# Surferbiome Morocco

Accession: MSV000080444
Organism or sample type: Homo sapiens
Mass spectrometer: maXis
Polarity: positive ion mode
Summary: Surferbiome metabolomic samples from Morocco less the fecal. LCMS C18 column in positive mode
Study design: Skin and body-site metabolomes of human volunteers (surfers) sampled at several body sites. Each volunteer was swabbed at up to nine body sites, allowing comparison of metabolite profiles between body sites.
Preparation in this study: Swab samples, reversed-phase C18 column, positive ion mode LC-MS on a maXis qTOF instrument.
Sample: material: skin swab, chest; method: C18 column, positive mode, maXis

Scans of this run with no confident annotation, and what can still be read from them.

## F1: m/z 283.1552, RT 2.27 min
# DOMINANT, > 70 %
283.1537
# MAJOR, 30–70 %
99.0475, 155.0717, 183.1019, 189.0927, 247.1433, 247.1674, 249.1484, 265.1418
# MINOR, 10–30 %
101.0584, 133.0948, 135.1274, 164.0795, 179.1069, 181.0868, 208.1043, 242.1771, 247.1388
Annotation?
Best ion formula, uncertain: C15H23O5+.

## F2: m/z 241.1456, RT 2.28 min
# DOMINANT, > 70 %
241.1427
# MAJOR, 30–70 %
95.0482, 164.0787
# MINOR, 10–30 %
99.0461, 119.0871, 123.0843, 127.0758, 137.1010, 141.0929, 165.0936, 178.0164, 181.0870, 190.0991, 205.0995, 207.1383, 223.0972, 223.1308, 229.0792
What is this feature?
Best ion formula, uncertain: C13H21O4+. A better scan would help confirm this.

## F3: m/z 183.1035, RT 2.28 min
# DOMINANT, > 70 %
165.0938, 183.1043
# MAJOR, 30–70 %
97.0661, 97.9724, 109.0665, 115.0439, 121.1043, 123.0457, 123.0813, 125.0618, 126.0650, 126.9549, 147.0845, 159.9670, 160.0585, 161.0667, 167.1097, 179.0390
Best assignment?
Ion formula C10H15O3+; adduct and structure open. Some main peaks are unassigned, so the spectrum may be mixed.

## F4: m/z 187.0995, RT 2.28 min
# DOMINANT, > 70 %
123.0827 [C8H11O+], 187.0991 [precursor]
# MAJOR, 30–70 %
141.0926 [C8H13O2+], 151.0779 [C9H11O2+], 169.0886 [C9H13O3+]
# MINOR, 10–30 %
95.0882, 105.0723 [C8H9+], 152.0797, 153.0919
# TRACE, ≤ 10 %
79.0589, 81.0734, 96.0913, 99.0483, 103.8552, 107.0859 [C8H11+], 124.9960, 136.0370, 171.1039
What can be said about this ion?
Likely formula C9H14O4 ([M+H]+, ion C9H15O4+).

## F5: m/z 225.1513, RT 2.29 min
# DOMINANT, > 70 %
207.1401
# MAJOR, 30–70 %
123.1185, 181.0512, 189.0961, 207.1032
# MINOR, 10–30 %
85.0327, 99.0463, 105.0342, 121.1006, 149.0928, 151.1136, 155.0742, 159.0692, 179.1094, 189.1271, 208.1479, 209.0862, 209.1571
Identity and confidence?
Best ion formula, uncertain: C13H21O3+.

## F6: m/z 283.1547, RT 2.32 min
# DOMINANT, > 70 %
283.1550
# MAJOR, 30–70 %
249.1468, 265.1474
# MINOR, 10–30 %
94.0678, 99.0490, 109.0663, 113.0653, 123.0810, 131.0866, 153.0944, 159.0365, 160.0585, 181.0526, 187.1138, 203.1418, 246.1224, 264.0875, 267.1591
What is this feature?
Best ion formula, uncertain: C15H23O5+. A better scan would help confirm this.

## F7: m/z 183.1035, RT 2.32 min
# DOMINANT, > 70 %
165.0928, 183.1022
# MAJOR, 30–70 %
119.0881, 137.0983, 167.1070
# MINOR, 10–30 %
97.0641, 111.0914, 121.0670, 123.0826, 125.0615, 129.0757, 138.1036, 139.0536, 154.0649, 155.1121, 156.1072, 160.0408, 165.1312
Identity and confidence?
Ion formula C10H15O3+; adduct and structure open.

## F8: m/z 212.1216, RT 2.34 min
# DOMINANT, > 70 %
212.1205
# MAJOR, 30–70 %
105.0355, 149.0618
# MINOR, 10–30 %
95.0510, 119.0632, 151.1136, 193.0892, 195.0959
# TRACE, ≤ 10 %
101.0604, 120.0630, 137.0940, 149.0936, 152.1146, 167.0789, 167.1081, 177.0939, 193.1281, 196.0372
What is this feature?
Losses from the precursor: NH3 to 195.0959.

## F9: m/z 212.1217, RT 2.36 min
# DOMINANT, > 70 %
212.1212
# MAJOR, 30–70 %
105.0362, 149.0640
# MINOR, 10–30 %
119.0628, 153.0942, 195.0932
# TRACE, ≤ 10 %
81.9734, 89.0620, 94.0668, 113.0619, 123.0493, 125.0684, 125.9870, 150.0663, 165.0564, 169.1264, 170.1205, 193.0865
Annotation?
Low-mass fragments fit 94.0668 C6H8N+.

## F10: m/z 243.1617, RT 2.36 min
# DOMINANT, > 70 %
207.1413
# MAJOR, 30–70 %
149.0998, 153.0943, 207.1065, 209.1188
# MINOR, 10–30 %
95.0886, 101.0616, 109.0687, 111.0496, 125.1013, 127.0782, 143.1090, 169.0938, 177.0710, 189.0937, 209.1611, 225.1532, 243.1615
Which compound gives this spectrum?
Ion formula C13H23O4+; adduct and structure open. A better scan would help confirm this. Some main peaks are unassigned, so the spectrum may be mixed.

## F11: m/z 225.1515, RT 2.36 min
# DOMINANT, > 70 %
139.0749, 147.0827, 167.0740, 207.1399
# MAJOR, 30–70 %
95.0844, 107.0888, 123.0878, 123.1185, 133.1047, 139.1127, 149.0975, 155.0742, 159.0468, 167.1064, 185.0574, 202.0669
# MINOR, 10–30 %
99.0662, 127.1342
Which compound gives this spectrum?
Best ion formula, uncertain: C13H21O3+.

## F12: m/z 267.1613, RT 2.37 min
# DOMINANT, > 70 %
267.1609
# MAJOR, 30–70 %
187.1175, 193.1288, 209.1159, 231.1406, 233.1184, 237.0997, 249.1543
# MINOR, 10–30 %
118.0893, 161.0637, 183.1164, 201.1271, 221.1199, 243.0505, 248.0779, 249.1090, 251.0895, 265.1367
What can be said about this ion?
Ion formula C15H23O4+; adduct and structure open.

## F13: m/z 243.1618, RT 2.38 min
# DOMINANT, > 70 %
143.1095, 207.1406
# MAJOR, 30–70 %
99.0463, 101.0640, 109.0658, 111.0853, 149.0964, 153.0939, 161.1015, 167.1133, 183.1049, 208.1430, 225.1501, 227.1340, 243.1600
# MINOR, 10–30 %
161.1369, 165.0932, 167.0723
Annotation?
Ion formula C13H23O4+; adduct and structure open. A better scan would help confirm this.

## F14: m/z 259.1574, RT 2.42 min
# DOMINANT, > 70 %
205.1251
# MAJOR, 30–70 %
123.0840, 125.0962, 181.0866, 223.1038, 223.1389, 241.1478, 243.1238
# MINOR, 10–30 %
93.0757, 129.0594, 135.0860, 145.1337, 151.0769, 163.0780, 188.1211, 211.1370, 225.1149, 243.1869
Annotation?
Tentative formulas, best first: C13H23O5+ (score 0.59, explains 54%). The first would be C13H22O5 as [M+H]+. Assuming C13H23O5+: assigned ions: 243.1238 C12H19O5+, 241.1478 C13H21O4+, 225.1149 C12H17O4+, 211.1370 C12H19O3+, 205.1251 C13H17O2+, 181.0866 C10H13O3+, 163.0780 C10H11O2+, 125.0962 C8H13O+. Losses from the precursor: H2O to 241.1478, 3 H2O to 205.1251.

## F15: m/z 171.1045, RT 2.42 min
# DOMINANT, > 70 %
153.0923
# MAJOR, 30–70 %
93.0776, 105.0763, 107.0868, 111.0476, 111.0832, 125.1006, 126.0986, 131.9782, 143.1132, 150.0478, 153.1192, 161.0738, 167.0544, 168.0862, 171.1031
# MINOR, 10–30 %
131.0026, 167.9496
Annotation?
Ion formula C9H15O3+; adduct and structure open. A better scan would help confirm this. Some main peaks are unassigned, so the spectrum may be mixed.

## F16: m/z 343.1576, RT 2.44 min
# DOMINANT, > 70 %
163.0784 [C10H11O2+]
# MINOR, 10–30 %
105.0353 [C7H5O+], 164.0835, 181.0533, 227.1322, 326.1808
# TRACE, ≤ 10 %
76.0275, 95.0906, 149.0997, 153.0922 [C9H13O2+], 169.0877 [C9H13O3+], 205.0913, 217.1271, 223.1019, 227.1042, 233.0833 [C13H13O4+], 307.0626, 325.1307
What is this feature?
[M+H]+ of C20H22O5; probably Di(propylene glycol) dibenzoate, CC(COCC(C)OC(=O)c1ccccc1)OC(=O)c1ccccc1 or a near isomer.
Candidates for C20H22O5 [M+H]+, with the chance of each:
- Di(propylene glycol) dibenzoate, CC(COCC(C)OC(=O)c1ccccc1)OC(=O)c1ccccc1: 0.43
- 3-(3-benzoyloxypropoxy)propyl benzoate, O=C(OCCCOCCCOC(=O)c1ccccc1)c1ccccc1: 0.06
- 2-(2-benzoyloxypropoxy)propyl benzoate, CC(COC(=O)c1ccccc1)OCC(C)OC(=O)c1ccccc1: 0.05
- not listed: 0.46

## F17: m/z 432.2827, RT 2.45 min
# DOMINANT, > 70 %
415.2545 [C18H39O10+]
# MAJOR, 30–70 %
133.0875 [C6H13O3+ (*CCOCCOCCO)], 416.2581, 432.2840 [precursor]
# MINOR, 10–30 %
89.0630, 109.0312, 118.0872, 175.0717, 177.1144 [C8H17O4+ (*CCOCCOCCOCCO)], 197.0435, 233.0887, 302.1086, 427.8845
# TRACE, ≤ 10 %
131.0936, 208.0558, 303.0912, 314.2270, 348.0774
Which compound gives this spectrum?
[M+NH4]+ of C18H38O10, probably Nonaethylene glycol, OCCOCCOCCOCCOCCOCCOCCOCCOCCO. Class: Organooxygen compounds. A better scan would help confirm this.
Candidates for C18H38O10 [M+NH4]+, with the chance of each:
- Nonaethylene glycol, OCCOCCOCCOCCOCCOCCOCCOCCOCCO: 0.79
- not listed: 0.21

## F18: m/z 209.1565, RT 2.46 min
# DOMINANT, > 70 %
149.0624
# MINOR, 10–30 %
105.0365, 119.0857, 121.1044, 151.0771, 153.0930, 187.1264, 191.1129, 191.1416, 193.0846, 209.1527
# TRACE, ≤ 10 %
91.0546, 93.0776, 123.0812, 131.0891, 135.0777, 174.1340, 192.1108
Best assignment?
Best ion formula, uncertain: C13H21O2+. A better scan would help confirm this. Some main peaks are unassigned, so the spectrum may be mixed.

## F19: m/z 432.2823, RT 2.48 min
# DOMINANT, > 70 %
415.2575 [C18H39O10+]
# MAJOR, 30–70 %
432.2845 [precursor]
# MINOR, 10–30 %
89.0624, 133.0878 [C6H13O3+ (*CCOCCOCCO)], 177.1141 [C8H17O4+ (*CCOCCOCCOCCO)], 233.0818, 416.2582
# TRACE, ≤ 10 %
104.8951, 118.0905, 149.0667, 163.0799, 175.1008, 184.0760 [C12H10NO+], 190.1022, 219.1175 [C17H15+], 221.1466, 221.1939 [C15H25O+], 237.0391
What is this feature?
[M+NH4]+ of C18H38O10, probably Nonaethylene glycol, OCCOCCOCCOCCOCCOCCOCCOCCOCCO. A better scan would help confirm this.
Candidates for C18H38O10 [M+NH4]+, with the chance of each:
- Nonaethylene glycol, OCCOCCOCCOCCOCCOCCOCCOCCOCCO: 0.76
- not listed: 0.24

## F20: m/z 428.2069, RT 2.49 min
# DOMINANT, > 70 %
184.0753 [C5H15NO4P+]
# MAJOR, 30–70 %
428.2081 [precursor]
# MINOR, 10–30 %
89.0620 [C4H9O2+], 105.0703 [C8H9+], 109.0707, 142.8700, 157.1050, 162.0972, 184.0410 [C11H6NO2+], 185.0765, 224.9734, 245.1407 [C12H21O5+], 247.1022, 265.1468 [C15H21O4+], 266.1466, 276.1403 [C12H23NO4P+], 409.2437, 411.2488
What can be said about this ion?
A weak lead: LPC 9:1;O2, C17H34NO9P, [M+H]+. A better scan would help confirm this.

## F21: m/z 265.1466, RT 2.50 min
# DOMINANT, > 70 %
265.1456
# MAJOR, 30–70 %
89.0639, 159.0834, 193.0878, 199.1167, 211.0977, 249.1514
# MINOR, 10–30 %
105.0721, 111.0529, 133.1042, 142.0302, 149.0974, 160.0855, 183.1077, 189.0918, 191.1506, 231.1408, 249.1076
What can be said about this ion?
Best ion formula, uncertain: C15H21O4+.

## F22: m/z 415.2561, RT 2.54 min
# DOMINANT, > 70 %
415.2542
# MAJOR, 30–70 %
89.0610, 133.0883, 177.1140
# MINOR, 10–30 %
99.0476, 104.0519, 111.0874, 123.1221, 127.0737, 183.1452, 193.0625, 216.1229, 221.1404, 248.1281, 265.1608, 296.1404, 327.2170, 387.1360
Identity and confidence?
Best ion formula, uncertain: C18H39O10+. A better scan would help confirm this. Some main peaks are unassigned, so the spectrum may be mixed.

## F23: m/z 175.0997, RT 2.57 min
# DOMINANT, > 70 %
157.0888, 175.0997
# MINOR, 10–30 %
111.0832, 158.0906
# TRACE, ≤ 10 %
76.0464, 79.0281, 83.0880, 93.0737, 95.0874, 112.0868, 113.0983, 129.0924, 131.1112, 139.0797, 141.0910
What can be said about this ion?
Losses from the precursor: H2O to 157.0888, CH2O2 + H2O to 111.0832. Low-mass fragments fit 83.0880 C6H11+.

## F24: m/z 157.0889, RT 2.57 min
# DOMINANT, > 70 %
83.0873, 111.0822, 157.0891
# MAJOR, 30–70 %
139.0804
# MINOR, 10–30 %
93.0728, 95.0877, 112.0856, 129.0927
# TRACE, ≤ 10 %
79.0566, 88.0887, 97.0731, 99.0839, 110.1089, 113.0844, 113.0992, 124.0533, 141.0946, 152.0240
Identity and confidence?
Losses from the precursor: CH2O2 to 111.0822, CH2O2 + H2O to 93.0728, C2H2O3 to 83.0873. Low-mass fragments fit 95.0877 C7H11+, 83.0873 C6H11+, 79.0566 C6H7+.

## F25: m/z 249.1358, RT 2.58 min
# DOMINANT, > 70 %
213.1147 [C11H17O4+], 231.1256 [C11H19O5+]
# MAJOR, 30–70 %
157.0873 [C8H13O3+]
# MINOR, 10–30 %
111.0843, 129.0937 [C7H13O2+], 139.1177, 143.1051, 149.0997, 167.1128, 175.0988 [C8H15O4+], 185.1177 [C10H17O3+], 189.0946, 195.1046 [C11H15O3+], 214.1196
# TRACE, ≤ 10 %
171.0968, 191.1077, 201.0198, 205.0730 [C8H13O6+]
Best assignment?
A weak lead: MG 8:1;O2, C11H20O6, [M+H]+.
